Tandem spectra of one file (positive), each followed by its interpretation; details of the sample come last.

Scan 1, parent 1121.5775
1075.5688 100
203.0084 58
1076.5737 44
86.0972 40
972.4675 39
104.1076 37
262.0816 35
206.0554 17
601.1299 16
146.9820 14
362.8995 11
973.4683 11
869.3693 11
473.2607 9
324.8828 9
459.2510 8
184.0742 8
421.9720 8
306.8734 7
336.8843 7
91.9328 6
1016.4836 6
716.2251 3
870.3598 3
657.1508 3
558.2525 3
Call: Small ions: 104.1076 C5H14NO+, 86.0972 C5H12N+. Retention 3.9 min.

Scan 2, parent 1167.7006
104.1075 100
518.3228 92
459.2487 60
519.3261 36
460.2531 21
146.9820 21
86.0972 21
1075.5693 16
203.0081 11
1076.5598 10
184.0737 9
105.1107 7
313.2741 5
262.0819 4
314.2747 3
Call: Small ions: 104.1075 C5H14NO+, 86.0972 C5H12N+. Retention 3.9 min.

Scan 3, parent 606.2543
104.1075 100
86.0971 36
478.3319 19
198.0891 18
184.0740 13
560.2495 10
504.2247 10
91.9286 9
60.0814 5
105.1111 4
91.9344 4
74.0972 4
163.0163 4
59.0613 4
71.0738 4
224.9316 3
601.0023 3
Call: Small ions: 104.1075 C5H14NO+, 86.0971 C5H12N+. Retention 3.9 min.

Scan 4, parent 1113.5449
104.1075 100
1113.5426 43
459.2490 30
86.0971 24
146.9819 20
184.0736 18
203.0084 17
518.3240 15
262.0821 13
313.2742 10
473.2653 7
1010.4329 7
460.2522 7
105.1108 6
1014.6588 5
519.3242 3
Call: Small ions: 104.1075 C5H14NO+, 86.0971 C5H12N+. Retention 3.9 min.

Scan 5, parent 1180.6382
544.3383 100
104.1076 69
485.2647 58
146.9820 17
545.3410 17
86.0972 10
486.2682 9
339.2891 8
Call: Small ions: 104.1076 C5H14NO+, 86.0972 C5H12N+. Retention 4.1 min.

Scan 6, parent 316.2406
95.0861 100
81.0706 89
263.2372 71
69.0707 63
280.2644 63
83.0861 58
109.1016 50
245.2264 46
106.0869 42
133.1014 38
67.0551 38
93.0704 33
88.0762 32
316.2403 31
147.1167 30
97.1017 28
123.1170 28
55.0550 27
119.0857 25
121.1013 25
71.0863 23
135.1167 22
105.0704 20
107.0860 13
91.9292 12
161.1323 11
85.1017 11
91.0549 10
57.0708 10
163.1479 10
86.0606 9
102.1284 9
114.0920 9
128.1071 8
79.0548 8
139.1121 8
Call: Formula candidates: C17H35NO2P+ 0.11. Losses from the precursor: HCl to 280.2644. Small ions: 133.1014 C10H13+, 123.1170 C9H15+, 121.1013 C9H13+, 119.0857 C9H11+, 109.1016 C8H13+, 107.0860 C8H11+, 106.0869 C4H12NO2+, 105.0704 C8H9+, 102.1284 C6H16N+, 97.1017 C7H13+, 95.0861 C7H11+, 93.0704 C7H9+, 91.0549 C7H7+, 88.0762 C4H10NO+, 86.0606 C4H8NO+, 85.1017 C6H13+, 83.0861 C6H11+, 81.0706 C6H9+, 79.0548 C6H7+, 71.0863 C5H11+, 69.0707 C5H9+, 67.0551 C5H7+, 57.0708 C4H9+, 55.0550 C4H7+. Retention 4.3 min.

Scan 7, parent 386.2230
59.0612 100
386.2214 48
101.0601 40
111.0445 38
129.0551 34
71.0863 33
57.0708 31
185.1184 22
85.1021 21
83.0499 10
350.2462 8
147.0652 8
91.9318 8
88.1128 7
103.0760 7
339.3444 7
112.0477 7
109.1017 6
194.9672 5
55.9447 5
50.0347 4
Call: Small ions: 109.1017 C8H13+, 88.1128 C5H14N+, 85.1021 C6H13+, 71.0863 C5H11+, 59.0612 C2H7N2+, 57.0708 C4H9+. Retention 4.3 min.

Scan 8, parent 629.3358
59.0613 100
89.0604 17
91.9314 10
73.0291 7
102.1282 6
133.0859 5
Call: Small ions: 102.1282 C6H16N+, 89.0604 C4H9O2+, 73.0291 C3H5O2+, 59.0613 C2H7N2+. Retention 4.3 min.

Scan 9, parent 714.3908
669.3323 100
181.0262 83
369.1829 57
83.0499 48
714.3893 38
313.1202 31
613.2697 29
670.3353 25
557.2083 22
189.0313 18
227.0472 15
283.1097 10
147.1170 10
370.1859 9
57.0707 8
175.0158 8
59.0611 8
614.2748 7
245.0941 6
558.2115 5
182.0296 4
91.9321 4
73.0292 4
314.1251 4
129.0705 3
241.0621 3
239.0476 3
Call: Losses from the precursor: C2H7N to 669.3323. Small ions: 59.0611 C2H7N2+, 57.0707 C4H9+. Retention 4.3 min.

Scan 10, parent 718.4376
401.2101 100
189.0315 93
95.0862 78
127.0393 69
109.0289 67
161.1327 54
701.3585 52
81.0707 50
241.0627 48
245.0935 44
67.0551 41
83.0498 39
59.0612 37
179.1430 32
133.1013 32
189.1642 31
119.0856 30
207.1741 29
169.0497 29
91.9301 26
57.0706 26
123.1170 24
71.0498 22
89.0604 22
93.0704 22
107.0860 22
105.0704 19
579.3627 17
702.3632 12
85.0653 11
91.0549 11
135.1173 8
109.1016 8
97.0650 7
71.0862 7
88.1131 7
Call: Small ions: 135.1173 C10H15+, 133.1013 C10H13+, 123.1170 C9H15+, 119.0856 C9H11+, 109.1016 C8H13+, 107.0860 C8H11+, 105.0704 C8H9+, 95.0862 C7H11+, 93.0704 C7H9+, 91.0549 C7H7+, 89.0604 C4H9O2+, 88.1131 C5H14N+, 81.0707 C6H9+, 71.0862 C5H11+, 67.0551 C5H7+, 59.0612 C2H7N2+, 57.0706 C4H9+. Retention 4.6 min.

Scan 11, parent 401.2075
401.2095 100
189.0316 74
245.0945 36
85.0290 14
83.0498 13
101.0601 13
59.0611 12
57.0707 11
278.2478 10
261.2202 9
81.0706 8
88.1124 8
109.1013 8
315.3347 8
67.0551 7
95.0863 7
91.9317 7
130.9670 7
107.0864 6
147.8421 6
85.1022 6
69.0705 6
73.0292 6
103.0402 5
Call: Formula candidates: C22H29N2O5+ 0.24. Small ions: 109.1013 C8H13+, 107.0864 C8H11+, 103.0402 C4H7O3+, 95.0863 C7H11+, 88.1124 C5H14N+, 85.1022 C6H13+, 85.0290 C4H5O2+, 81.0706 C6H9+, 73.0292 C3H5O2+, 69.0705 C5H9+, 67.0551 C5H7+, 59.0611 C2H7N2+, 57.0707 C4H9+. Retention 4.7 min.

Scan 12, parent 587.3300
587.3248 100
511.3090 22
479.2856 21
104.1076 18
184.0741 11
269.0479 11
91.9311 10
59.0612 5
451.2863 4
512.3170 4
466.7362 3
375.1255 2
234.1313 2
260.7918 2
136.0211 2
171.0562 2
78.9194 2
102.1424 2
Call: Small ions: 104.1076 C5H14NO+, 59.0612 C2H7N2+. Retention 4.9 min.

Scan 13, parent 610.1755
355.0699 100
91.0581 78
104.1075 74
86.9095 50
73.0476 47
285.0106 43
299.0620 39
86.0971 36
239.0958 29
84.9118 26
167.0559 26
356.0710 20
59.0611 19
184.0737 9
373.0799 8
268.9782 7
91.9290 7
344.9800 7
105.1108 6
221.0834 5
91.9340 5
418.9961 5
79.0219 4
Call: Likely siloxane background ion. Retention 4.9 min.

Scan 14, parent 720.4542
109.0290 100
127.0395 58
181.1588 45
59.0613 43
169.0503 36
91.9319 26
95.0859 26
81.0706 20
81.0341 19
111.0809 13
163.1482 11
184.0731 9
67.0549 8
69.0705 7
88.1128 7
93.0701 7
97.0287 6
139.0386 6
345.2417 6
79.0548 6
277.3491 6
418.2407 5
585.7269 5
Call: C36H66NO13+; most likely C36H62O13 as [M+NH4]+. No structure assigned. Retention 5.1 min.
Fragment ions: m/z 67.0549 C5H7+ | m/z 69.0705 C5H9+ | m/z 79.0548 C6H7+ | m/z 81.0341 C5H5O+ | m/z 81.0706 C6H9+ | m/z 93.0701 C7H9+ | m/z 95.0859 C7H11+ | m/z 97.0287 C5H5O2+ | m/z 109.0290 C6H5O2+ | m/z 111.0809 C7H11O+ | m/z 127.0395 C6H7O3+ | m/z 139.0386 C7H7O3+ | m/z 163.1482 C12H19+ | m/z 169.0503 C8H9O4+ | m/z 181.1588 C12H21O+ | m/z 345.2417 C22H33O3+

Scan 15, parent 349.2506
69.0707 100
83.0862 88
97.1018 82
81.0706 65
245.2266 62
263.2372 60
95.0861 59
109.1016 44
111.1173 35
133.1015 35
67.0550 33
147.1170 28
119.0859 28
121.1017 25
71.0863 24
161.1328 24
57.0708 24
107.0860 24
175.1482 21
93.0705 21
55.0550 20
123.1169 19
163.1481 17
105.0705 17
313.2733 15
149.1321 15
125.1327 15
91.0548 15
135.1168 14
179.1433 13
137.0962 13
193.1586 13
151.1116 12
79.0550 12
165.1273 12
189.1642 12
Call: C19H38ClO3+; most likely C19H37ClO3 as [M+H]+. No structure assigned. This ion alone may not settle the call. Retention 5.2 min.
Fragment ions: m/z 55.0550 C4H7+ | m/z 57.0708 C4H9+ | m/z 67.0550 C5H7+ | m/z 69.0707 C5H9+ | m/z 71.0863 C5H11+ | m/z 79.0550 C6H7+ | m/z 81.0706 C6H9+ | m/z 83.0862 C6H11+ | m/z 91.0548 C7H7+ | m/z 93.0705 C7H9+ | m/z 95.0861 C7H11+ | m/z 97.1018 C7H13+ | m/z 105.0705 C8H9+ | m/z 107.0860 C8H11+ | m/z 109.1016 C8H13+ | m/z 111.1173 C8H15+ | m/z 119.0859 C9H11+ | m/z 121.1017 C9H13+ | m/z 123.1169 C9H15+ | m/z 125.1327 C9H17+ | m/z 133.1015 C10H13+ | m/z 135.1168 C10H15+ | m/z 137.0962 C9H13O+ | m/z 147.1170 C11H15+ | m/z 149.1321 C11H17+ | m/z 151.1116 C10H15O+ | m/z 161.1328 C12H17+ | m/z 163.1481 C12H19+ | m/z 165.1273 C11H17O+ | m/z 175.1482 C13H19+ | m/z 179.1433 C12H19O+ | m/z 189.1642 C14H21+ | m/z 245.2266 C18H29+ | m/z 263.2372 C18H31O+ | m/z 313.2733 C19H37O3+

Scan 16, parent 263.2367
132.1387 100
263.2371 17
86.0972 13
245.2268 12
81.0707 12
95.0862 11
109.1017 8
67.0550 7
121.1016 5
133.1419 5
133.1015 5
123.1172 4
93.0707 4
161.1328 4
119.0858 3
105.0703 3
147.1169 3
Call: Losses from the precursor: H2O to 245.2268. Small ions: 121.1016 C9H13+, 109.1017 C8H13+, 95.0862 C7H11+, 81.0707 C6H9+, 67.0550 C5H7+. Retention 5.2 min.

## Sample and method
Source: Homo sapiens
MS platform: Q-Exactive
Study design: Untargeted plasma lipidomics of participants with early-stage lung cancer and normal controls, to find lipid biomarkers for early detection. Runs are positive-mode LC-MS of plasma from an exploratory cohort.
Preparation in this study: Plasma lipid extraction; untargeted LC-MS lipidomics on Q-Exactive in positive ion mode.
Material: plasma
Method: positive mode LC-MS, Q-Exactive
Clinical group: normal control
Title: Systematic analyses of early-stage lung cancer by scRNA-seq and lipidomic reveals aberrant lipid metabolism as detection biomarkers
